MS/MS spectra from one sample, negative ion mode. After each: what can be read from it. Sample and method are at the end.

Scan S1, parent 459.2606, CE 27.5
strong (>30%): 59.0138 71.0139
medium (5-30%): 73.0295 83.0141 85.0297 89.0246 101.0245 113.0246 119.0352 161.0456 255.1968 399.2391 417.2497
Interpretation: Ion C23H39O9-, likely [M-H]- of C23H40O9; structure open. Estimated probability 0.72.
Peak formulas, by exact mass: 417.2497: C21H37O8- (loss of C2H2O); 399.2391: C21H35O7- (loss of C2H4O2); 255.1968: C15H27O3-; 161.0456: C6H9O5-; 119.0352: C4H7O4-; 113.0246: C5H5O3-; 101.0245: C4H5O3-; 89.0246: C3H5O3-; 85.0297: C4H5O2-; 83.0141: C4H3O2-; 73.0295: C3H5O2-; 71.0139: C3H3O2-; 59.0138: C2H3O2-

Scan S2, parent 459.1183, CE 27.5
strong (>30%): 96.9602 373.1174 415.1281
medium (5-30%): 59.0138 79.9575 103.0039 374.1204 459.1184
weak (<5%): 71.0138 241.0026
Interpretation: Small ions: 103.0039 C3H3O4-, 59.0138 C2H3O2-. Ranked ion formulas (unconfirmed): C16H27O13S- (score 0.10, explains 89%).

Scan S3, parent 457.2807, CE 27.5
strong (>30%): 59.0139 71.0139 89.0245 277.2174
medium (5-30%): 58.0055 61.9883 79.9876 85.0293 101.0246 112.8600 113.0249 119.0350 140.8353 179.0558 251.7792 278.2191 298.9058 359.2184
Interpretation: Tentative composition C24H41O8-. Estimated probability 0.76.
Peak formulas, by exact mass: 277.2174: C18H29O2-; 179.0558: C6H11O6-; 119.0350: C4H7O4-; 113.0249: C5H5O3-; 101.0246: C4H5O3-; 89.0245: C3H5O3-; 85.0293: C4H5O2-; 71.0139: C3H3O2-; 59.0139: C2H3O2-

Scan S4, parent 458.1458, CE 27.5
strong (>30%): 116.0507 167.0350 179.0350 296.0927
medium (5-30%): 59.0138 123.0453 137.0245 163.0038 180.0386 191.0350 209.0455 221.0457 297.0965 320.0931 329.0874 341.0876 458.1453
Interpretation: Ion C23H24NO9-, likely [M-H]- of C23H25NO9; structure open. Estimated probability 0.78.
Peak formulas, by exact mass: 458.1453: precursor; 320.0931: C19H14NO4-; 296.0927: C17H14NO4-; 221.0457: C11H9O5-; 209.0455: C10H9O5-; 191.0350: C10H7O4-; 179.0350: C9H7O4-; 167.0350: C8H7O4-; 137.0245: C7H5O3-; 123.0453: C7H7O2-; 116.0507: C8H6N-; 59.0138: C2H3O2-

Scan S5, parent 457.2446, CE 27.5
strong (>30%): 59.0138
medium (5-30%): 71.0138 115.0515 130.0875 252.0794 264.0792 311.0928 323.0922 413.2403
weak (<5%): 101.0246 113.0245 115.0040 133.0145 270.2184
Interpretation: Tentative composition C23H37O9-. Estimated probability 0.61.
Peak formulas, by exact mass: 133.0145: C4H5O5-; 115.0040: C4H3O4-; 113.0245: C5H5O3-; 101.0246: C4H5O3-; 71.0138: C3H3O2-; 59.0138: C2H3O2-

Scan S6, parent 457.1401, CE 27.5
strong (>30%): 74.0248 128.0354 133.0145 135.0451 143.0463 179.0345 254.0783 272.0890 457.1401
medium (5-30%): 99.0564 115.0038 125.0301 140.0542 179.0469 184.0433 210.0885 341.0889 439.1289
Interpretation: Tentative composition C18H25N4O8S-. Class: Carboxylic acids and derivatives. Estimated probability 0.58.
Peak formulas, by exact mass: 457.1401: precursor; 272.0890: C10H14N3O6-; 254.0783: C10H12N3O5-; 210.0885: C9H12N3O3-; 179.0469: C8H7N2O3-; 179.0345: C9H7O4-; 143.0463: C5H7N2O3-; 140.0542: C7H10NS-; 135.0451: C8H7O2-; 133.0145: C4H5O5-; 128.0354: C5H6NO3-; 125.0301: C6H7NS-•; 115.0038: C4H3O4-; 99.0564: C4H7N2O-; 74.0248: C2H4NO2-

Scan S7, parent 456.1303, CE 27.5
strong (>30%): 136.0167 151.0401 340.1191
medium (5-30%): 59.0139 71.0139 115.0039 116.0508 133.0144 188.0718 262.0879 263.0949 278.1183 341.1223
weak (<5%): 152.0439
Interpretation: Small ions: 151.0401 C8H7O3-, 116.0508 C8H6N-, 115.0039 C4H3O4-, 71.0139 C3H3O2-, 59.0139 C2H3O2-.

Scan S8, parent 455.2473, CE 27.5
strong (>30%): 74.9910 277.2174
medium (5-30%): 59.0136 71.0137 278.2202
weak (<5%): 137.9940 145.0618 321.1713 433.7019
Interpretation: Ranked ion formulas (unconfirmed): C24H39O6S- (score 0.52, explains 76%). If right, neutral C24H40O6S, [M-H]-. Under C24H39O6S-: fragment formulas: 321.1713 C18H25O5-, 277.2174 C18H29O2-, 74.9910 C2H3OS-, 71.0137 C3H3O2-, 59.0136 C2H3O2-.

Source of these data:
Species named by the depositors: Raphanus sativus
Mass spectrometer: Q Exactive
Data set: Reference metabolome of Raphanus sativus, several tissues, redundant spectra removed
